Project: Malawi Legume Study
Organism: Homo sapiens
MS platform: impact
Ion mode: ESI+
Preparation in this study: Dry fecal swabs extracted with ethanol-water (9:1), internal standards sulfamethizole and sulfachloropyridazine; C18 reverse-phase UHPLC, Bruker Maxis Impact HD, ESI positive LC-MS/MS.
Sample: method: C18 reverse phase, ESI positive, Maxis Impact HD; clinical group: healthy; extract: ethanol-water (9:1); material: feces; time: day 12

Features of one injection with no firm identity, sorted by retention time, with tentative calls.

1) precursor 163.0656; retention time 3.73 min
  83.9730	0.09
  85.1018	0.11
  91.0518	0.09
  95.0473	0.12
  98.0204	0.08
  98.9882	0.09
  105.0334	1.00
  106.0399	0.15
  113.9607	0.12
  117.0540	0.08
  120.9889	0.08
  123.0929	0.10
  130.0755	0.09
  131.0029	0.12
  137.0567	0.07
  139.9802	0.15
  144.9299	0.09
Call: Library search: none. No confident formula.

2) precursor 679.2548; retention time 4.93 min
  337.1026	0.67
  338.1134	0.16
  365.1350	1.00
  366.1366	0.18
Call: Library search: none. Formula candidates: C28H43N2O17+ 0.23.

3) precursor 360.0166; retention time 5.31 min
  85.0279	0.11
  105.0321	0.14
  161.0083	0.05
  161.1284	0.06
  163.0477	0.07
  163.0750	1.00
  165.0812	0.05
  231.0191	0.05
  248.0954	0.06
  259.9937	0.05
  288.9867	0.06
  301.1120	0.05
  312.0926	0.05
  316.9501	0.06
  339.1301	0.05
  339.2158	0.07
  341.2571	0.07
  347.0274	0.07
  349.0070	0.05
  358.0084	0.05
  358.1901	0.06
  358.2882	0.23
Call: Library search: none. No confident formula. Low-mass fragments fit 85.0279 C4H5O2+.

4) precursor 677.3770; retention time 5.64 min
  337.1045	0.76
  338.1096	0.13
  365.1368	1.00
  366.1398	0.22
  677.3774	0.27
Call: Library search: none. Formula candidates: C37H54N2NaO8+ 0.11.

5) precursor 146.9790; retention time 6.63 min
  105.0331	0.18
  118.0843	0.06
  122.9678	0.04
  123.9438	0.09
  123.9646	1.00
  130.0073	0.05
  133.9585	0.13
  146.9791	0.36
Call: Reads as inorganic or metal-containing ion.

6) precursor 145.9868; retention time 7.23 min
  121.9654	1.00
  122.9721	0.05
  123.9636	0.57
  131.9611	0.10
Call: Reads as inorganic or metal-containing ion.

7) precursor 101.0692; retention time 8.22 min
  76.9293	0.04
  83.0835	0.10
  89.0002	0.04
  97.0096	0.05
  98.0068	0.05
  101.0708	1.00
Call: Tentative composition C4H9N2O+.

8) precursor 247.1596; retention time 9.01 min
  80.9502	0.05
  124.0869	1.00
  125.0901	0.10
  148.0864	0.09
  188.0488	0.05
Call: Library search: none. No confident formula.
